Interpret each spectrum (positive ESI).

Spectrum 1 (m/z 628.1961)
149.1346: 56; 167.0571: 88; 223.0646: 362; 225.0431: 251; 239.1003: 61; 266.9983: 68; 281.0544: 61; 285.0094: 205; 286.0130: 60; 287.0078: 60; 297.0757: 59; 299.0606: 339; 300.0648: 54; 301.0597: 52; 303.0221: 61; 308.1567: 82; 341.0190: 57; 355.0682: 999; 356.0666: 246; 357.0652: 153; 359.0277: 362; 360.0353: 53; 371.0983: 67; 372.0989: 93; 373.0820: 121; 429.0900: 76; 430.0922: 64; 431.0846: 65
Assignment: Likely siloxane background ion. Confidence 0.95. RT = 736 s

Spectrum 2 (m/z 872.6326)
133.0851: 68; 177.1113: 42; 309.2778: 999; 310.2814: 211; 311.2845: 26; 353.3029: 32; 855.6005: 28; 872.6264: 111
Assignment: Tentative composition C44H90NO15+. Confidence 0.50. RT = 754 s.
Structure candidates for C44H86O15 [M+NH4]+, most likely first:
- CCCCCCCCC=CCCCCCCCC(=O)OCCOCCOCCOCCOCCOCCOCCOCCOCCOCCOCCOCCOCCO (in silico), p=22%
- not listed, p=78%

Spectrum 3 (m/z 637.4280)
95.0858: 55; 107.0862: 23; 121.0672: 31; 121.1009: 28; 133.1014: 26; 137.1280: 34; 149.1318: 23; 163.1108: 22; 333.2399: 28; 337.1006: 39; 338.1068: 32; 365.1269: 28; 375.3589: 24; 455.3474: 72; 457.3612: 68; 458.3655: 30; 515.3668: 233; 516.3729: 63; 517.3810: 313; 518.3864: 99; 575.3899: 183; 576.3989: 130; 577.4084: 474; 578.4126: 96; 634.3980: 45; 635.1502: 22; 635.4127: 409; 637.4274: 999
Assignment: Losses from the precursor: C2H4O2 to 577.4084, C6H12O6 to 457.3612. Tentative composition C34H62NaO9+. Confidence 0.69. RT = 726 s

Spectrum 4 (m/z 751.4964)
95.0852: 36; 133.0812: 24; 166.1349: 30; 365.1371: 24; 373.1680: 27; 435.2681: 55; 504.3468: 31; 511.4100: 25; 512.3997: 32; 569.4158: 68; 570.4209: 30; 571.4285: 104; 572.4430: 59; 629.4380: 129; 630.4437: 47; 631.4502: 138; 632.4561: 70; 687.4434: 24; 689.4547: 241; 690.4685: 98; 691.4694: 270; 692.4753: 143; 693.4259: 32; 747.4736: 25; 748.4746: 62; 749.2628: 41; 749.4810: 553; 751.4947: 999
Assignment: Losses from the precursor: C2H4O2 to 691.4694, C6H12O6 to 571.4285. RT = 732 s

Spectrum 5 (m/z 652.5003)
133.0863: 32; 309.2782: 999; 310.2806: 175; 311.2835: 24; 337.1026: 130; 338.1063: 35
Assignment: [M+NH4]+ of C34H66O10; a weak lead is CCCCCCCCC=CCCCCCCCC(=O)OCCOCCOCCOCCOCCOCCOCCOCCO or something close to it. Confidence 0.59. RT = 759 s.
Structure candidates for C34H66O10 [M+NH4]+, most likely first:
- CCCCCCCCC=CCCCCCCCC(=O)OCCOCCOCCOCCOCCOCCOCCOCCO, p=59%
- not listed, p=41%

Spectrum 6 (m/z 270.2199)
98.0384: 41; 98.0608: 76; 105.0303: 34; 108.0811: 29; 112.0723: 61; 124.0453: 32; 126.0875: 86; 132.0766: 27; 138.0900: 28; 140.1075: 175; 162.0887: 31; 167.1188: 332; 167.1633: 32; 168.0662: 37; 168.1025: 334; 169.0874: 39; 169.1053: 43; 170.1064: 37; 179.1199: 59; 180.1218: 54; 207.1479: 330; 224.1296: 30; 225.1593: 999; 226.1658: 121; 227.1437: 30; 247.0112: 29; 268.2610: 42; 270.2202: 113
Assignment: Ion C14H28N3O2+, likely [M+H]+ of C14H27N3O2; structure open. Confidence 0.87. RT = 771 s

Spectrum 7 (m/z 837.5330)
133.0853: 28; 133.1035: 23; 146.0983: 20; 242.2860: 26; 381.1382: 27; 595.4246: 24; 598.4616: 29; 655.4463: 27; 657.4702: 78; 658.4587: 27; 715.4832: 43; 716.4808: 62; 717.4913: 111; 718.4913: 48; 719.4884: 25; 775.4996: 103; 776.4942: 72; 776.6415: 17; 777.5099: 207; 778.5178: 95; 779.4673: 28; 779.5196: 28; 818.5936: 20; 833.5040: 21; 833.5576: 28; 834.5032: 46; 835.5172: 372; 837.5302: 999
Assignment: Losses from the precursor: C2H4O2 to 777.5099, C6H12O6 to 657.4702. RT = 727 s

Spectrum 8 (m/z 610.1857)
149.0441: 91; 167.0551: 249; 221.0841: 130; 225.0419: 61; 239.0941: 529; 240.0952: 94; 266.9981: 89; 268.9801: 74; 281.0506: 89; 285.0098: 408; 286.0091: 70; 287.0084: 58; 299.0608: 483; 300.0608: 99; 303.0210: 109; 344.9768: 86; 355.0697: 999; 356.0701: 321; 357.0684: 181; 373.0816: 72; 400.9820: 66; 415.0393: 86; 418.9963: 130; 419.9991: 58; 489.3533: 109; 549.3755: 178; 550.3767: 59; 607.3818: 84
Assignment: Likely siloxane background ion. A better scan would help confirm this. Confidence 0.93. RT = 717 s

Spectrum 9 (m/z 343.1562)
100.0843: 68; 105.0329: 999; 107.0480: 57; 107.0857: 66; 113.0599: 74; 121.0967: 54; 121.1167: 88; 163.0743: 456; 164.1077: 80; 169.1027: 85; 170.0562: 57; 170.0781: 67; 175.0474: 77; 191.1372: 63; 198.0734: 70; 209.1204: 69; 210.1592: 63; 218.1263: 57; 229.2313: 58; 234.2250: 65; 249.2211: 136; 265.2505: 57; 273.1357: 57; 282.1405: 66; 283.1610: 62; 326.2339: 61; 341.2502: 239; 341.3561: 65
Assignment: Likely Di(propylene glycol) dibenzoate, CC(COCC(C)OC(=O)c1ccccc1)OC(=O)c1ccccc1 or a close isomer (C20H22O5, [M+H]+). Confidence 0.74. RT = 711 s.
Structure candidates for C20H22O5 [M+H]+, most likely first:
- Di(propylene glycol) dibenzoate, CC(COCC(C)OC(=O)c1ccccc1)OC(=O)c1ccccc1, p=46%
- 3-(2-benzoyloxypropoxy)propyl benzoate, CC(COCCCOC(=O)c1ccccc1)OC(=O)c1ccccc1, p=8%
- 2-(2-benzoyloxypropoxy)propyl benzoate, CC(COC(=O)c1ccccc1)OCC(C)OC(=O)c1ccccc1, p=6%
- not listed, p=40%

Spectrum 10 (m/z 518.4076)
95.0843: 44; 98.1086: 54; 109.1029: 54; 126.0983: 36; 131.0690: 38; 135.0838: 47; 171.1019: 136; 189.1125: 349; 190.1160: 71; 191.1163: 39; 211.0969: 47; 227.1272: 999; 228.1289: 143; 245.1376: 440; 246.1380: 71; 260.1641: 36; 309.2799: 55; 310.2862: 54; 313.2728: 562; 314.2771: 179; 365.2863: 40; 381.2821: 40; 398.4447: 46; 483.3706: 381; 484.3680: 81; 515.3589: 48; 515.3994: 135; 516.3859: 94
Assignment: Losses from the precursor: H2O + NH3 to 483.3706. Tentative composition C28H56NO7+. RT = 766 s

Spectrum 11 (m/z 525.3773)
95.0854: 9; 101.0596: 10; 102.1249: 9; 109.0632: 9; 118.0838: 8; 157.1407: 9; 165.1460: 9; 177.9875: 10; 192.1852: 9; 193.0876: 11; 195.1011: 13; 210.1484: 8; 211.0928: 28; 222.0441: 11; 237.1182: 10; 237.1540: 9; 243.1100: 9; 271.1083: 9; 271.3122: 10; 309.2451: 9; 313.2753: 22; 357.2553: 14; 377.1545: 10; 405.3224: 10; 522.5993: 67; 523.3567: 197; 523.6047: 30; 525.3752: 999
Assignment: Composition C28H54NaO7+; not identified further. A better scan would help confirm this. RT = 761 s

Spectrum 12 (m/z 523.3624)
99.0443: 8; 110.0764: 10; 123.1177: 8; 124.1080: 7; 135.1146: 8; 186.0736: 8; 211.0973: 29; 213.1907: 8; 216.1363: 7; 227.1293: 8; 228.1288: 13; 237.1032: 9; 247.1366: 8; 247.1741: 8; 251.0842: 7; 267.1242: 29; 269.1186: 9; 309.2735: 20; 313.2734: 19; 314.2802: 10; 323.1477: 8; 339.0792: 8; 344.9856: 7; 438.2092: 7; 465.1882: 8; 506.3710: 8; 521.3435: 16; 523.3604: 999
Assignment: Composition C28H52NaO7+; not identified further. This ion alone may not settle the call. RT = 764 s

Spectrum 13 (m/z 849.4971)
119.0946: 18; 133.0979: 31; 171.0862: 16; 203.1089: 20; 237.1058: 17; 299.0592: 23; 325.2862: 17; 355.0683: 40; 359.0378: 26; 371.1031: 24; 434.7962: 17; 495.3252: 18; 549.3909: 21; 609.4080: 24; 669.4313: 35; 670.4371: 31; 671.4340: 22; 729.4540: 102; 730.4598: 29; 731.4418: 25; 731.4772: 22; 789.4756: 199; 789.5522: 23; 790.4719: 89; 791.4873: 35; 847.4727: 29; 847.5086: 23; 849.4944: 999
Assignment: Losses from the precursor: C2H4O2 to 789.4756, C6H12O6 to 669.4313. RT = 730 s

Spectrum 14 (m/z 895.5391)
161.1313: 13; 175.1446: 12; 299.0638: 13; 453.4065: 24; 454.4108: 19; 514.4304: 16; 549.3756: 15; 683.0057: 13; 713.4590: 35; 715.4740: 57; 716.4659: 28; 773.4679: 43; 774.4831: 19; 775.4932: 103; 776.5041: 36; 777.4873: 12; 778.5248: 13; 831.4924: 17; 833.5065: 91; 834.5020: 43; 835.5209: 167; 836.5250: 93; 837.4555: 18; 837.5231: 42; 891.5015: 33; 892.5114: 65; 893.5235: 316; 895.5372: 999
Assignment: Losses from the precursor: C2H4O2 to 835.5209, C6H12O6 to 715.4740. RT = 706 s

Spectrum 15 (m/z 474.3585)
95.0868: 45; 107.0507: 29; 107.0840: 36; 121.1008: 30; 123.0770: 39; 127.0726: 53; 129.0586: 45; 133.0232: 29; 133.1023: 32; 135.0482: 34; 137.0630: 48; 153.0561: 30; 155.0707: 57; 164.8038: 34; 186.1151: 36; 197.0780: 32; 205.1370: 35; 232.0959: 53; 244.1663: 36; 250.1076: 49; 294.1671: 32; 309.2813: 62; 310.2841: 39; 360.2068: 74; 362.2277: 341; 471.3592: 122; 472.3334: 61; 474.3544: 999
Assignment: Tentative composition C29H48NO4+. RT = 767 s

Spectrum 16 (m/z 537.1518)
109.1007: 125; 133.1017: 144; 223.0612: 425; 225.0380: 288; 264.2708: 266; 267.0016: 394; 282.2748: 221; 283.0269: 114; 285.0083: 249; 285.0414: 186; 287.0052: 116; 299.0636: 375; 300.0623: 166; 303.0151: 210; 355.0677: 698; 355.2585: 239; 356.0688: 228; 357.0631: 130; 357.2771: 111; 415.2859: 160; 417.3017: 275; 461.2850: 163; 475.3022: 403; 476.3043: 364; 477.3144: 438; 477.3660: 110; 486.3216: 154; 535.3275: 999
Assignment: Likely siloxane background ion. A better scan would help confirm this. Confidence 0.92. RT = 724 s

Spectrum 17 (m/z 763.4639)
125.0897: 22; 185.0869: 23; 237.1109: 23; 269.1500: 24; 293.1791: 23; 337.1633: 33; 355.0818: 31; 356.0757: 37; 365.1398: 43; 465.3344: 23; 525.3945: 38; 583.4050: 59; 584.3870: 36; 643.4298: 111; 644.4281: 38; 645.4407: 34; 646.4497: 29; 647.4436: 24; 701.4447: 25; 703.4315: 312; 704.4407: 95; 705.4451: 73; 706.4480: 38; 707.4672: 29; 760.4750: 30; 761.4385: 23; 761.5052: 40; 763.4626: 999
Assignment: Losses from the precursor: C6H12O6 to 583.4050. RT = 737 s

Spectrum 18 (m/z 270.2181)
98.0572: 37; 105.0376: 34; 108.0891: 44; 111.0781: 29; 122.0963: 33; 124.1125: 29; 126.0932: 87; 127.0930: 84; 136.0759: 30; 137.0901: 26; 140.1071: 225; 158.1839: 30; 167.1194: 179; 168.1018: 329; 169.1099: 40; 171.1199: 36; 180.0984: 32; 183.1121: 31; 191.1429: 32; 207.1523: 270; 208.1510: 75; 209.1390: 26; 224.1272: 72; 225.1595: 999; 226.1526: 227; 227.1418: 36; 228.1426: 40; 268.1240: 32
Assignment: Losses from the precursor: C2H7N to 225.1595. Ion C14H28N3O2+, likely [M+H]+ of C14H27N3O2; structure open. Confidence 0.86. RT = 743 s

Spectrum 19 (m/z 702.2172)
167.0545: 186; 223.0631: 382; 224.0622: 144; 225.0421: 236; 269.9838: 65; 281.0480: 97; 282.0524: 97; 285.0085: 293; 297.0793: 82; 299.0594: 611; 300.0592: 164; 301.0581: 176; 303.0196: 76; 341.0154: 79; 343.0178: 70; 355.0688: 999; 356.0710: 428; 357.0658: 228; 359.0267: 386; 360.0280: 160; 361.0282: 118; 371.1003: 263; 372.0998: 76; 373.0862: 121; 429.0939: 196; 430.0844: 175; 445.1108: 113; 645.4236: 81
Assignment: Likely siloxane background ion. Confidence 0.95. RT = 767 s

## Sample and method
Study organism: Colostethus panamansis
Acquired on: maXis
This injection: setting: ventral skin; medium: R2A broth; extract: ethyl acetate
Data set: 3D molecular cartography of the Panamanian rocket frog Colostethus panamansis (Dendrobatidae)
